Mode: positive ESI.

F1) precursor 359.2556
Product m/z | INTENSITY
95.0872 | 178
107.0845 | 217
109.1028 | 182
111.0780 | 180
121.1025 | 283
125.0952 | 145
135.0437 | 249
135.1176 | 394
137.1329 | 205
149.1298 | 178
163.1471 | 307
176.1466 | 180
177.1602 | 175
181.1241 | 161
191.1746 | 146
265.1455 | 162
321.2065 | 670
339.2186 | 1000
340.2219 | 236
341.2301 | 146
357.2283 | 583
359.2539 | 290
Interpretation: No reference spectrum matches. No confident formula. Fragments with one fitting formula: 137.1329 C10H17+, 135.1176 C10H15+. RT = 584 s

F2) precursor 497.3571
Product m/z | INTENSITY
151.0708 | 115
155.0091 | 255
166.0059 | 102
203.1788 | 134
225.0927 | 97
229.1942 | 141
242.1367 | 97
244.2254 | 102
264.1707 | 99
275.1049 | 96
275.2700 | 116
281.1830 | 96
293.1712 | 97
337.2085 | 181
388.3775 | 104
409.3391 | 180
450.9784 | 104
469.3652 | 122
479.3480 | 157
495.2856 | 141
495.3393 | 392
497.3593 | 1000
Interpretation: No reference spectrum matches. No confident formula. Neutral losses: H2O to 479.3480. RT = 646 s

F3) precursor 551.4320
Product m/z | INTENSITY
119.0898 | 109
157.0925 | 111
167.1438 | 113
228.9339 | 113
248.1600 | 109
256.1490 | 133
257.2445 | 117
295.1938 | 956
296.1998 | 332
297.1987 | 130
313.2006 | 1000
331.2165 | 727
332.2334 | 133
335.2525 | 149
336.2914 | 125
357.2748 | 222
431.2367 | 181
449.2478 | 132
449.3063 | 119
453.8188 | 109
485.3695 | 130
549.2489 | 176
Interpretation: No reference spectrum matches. No confident formula. Fragments with one fitting formula: 167.1438 C11H19O+. RT = 675 s

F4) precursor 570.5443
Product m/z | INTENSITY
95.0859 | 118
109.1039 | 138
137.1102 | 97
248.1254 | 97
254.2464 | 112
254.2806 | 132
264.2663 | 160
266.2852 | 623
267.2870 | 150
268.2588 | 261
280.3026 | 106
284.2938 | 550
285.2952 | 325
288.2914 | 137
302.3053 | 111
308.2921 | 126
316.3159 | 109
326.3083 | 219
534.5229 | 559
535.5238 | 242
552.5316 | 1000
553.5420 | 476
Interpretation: Tentatively the lipid Cer 35:0;O3 (C35H71NO4, [M+H]+). Estimated probability 0.50. RT = 807 s.
Peaks:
- 95.0859 C7H11+
- 254.2464 C16H32NO+
- 266.2852 C18H36N+
- 284.2938 C18H38NO+
- 302.3053 C18H40NO2+
- 534.5229 C35H68NO2+ (2 H2O lost)
- 552.5316 C35H70NO3+ (H2O lost)

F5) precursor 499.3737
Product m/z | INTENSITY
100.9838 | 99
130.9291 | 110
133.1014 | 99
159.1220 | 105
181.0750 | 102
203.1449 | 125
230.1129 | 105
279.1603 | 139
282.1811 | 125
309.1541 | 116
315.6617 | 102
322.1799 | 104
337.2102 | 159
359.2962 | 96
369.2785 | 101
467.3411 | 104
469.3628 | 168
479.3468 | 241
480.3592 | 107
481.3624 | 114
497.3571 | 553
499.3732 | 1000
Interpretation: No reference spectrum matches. No confident formula. Neutral losses: H2O to 481.3624, CH2O to 469.3628. Fragments with one fitting formula: 133.1014 C10H13+. RT = 645 s

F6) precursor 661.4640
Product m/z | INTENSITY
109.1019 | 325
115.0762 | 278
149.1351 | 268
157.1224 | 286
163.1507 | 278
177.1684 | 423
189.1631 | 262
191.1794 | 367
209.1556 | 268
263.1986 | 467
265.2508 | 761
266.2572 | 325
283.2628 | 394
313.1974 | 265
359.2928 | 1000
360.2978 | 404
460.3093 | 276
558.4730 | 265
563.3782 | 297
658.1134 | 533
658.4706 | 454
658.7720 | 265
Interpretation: Best ion formula, uncertain: C37H66NaO8+. Estimated probability 0.57. RT = 822 s.
Peaks:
- 109.1019 C8H13+
- 115.0762 C6H11O2+
- 157.1224 C9H17O2+
- 189.1631 C14H21+
- 191.1794 C14H23+
- 263.1986 C15H28NaO2+
- 265.2508 C16H34NaO+
- 283.2628 C18H35O2+
- 313.1974 C15H30NaO5+
Structure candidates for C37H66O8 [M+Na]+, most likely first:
- Bullatalicin, CCCCCCCCCCC(O)C1CCC(C(O)CCC(O)C2CCC(CCCCCCCC(O)CC3=CC(C)OC3=O)O2)O1: 0.20
- Purpurediolin, CCCCCC(O)C(O)CCCC(O)C1CCC(C2CCC(C(O)CCCCCCCCCCCCC3=CC(C)OC3=O)O2)O1: 0.04
- not listed: 0.76

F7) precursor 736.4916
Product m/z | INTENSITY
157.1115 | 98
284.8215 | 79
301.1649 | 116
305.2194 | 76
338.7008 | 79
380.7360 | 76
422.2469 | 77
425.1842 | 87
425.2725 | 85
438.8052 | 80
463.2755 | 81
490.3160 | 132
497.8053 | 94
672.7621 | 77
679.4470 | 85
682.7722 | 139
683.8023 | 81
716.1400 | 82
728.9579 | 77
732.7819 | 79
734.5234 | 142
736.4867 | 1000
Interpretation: Best ion formula, uncertain: C41H71NO8P+. RT = 798 s

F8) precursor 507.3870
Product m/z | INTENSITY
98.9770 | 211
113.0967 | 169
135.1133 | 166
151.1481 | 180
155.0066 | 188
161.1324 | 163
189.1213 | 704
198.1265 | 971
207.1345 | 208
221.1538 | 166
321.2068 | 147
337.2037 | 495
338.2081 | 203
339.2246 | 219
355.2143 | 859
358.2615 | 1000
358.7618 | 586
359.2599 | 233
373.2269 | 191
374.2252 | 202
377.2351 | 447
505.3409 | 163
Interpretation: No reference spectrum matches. No confident formula. Fragments with one fitting formula: 161.1324 C12H17+, 151.1481 C11H19+, 113.0967 C7H13O+. RT = 601 s

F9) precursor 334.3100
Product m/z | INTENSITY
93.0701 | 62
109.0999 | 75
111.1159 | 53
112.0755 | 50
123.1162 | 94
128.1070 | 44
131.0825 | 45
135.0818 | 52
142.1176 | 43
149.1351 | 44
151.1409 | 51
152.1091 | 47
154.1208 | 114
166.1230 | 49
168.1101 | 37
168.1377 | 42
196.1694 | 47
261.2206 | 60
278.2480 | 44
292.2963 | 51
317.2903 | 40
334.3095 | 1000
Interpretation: Best ion formula, uncertain: C22H40NO+. RT = 697 s

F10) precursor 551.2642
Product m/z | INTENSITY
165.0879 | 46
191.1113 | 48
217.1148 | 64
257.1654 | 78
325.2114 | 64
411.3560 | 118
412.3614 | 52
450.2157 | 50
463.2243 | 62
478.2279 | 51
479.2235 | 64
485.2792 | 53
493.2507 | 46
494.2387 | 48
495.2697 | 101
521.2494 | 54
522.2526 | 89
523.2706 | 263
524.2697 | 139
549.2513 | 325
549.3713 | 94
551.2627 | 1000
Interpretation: Best ion formula, uncertain: C33H35N4O4+. RT = 606 s

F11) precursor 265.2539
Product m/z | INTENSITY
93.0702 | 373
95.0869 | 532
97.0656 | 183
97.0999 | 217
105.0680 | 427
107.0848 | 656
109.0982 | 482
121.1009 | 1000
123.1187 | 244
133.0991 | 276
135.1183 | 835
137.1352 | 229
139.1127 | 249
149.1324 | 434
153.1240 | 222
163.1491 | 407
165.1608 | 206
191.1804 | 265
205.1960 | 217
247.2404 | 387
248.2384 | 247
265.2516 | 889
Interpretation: Best ion formula, uncertain: C18H33O+. Another ion of the same compound would help confirm this. RT = 658 s

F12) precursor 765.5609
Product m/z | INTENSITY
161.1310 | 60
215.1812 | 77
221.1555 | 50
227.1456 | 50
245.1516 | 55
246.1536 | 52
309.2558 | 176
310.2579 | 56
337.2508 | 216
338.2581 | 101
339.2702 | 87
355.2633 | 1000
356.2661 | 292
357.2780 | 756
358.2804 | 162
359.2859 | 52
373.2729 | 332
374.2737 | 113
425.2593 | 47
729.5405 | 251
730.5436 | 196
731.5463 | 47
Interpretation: Best ion formula, uncertain: C48H77O7+. Estimated probability 0.51. RT = 678 s.
Peaks:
- 309.2558 C23H33+
- 337.2508 C24H33O+
- 339.2702 C24H35O+
- 355.2633 C24H35O2+
- 357.2780 C24H37O2+
- 373.2729 C24H37O3+
- 729.5405 C48H73O5+ (2 H2O lost)
Structure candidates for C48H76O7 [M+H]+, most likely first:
- CC(CCC(=O)OC1CCC2(C)C(CCC3C2CC(O)C2(C)C(C(C)CCC(=O)O)CCC32)C1)C1CCC2C3CCC4CC(O)CCC4(C)C3CC(=O)C12C: 0.24
- not listed: 0.76

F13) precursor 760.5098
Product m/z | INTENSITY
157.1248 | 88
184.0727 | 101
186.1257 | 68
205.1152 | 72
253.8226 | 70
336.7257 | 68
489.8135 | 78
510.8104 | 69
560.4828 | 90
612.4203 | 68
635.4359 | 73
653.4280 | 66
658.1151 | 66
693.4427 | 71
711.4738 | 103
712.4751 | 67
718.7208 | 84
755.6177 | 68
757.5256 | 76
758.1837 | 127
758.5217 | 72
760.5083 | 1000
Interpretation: Best ion formula, uncertain: C40H75NO10P+. RT = 824 s

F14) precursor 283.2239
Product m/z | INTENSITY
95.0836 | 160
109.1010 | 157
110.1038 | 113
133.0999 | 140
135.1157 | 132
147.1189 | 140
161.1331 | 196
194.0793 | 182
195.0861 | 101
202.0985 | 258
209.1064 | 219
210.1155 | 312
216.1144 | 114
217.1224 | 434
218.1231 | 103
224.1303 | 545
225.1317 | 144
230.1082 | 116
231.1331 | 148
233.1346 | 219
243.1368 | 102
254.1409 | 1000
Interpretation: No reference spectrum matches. No confident formula. RT = 548 s

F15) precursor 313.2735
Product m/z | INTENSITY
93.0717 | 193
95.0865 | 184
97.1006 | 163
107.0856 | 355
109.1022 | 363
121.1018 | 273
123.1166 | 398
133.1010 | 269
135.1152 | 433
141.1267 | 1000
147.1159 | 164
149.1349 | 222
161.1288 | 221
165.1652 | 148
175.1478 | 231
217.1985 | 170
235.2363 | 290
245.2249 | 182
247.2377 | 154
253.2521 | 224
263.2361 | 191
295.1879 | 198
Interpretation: Ion C19H37O3+, likely [M+H]+ of C19H36O3; structure open. Class: Fatty Acyls. Estimated probability 0.90. RT = 677 s.
Peaks:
- 95.0865 C7H11+
- 97.1006 C7H13+
- 107.0856 C8H11+
- 121.1018 C9H13+ (C10H24O3 lost)
- 123.1166 C9H15+ (C10H22O3 lost)
- 133.1010 C10H13+ (C9H24O3 lost)
- 141.1267 C9H17O+ (C10H20O2 lost)
- 147.1159 C11H15+ (C8H22O3 lost)
- 245.2249 C18H29+ (CH8O3 lost)
- 253.2521 C17H33O+ (C2H4O2 lost)
- 263.2361 C18H31O+ (CH6O2 lost)

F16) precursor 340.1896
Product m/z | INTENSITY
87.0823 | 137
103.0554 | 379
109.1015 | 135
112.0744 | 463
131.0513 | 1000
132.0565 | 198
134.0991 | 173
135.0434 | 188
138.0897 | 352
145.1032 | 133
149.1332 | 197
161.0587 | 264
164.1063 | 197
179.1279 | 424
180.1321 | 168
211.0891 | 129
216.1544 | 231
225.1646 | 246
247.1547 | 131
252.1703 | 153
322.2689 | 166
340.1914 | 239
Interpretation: Composition C21H26NO3+; not identified further. A better scan would help confirm this. Much of the strong signal is not assigned to this ion. RT = 524 s

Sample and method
Organism or sample type: Homo sapiens
MS platform: maXis
Material: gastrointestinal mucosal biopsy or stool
Method: aqueous extract, maXis
Project: Human dataset
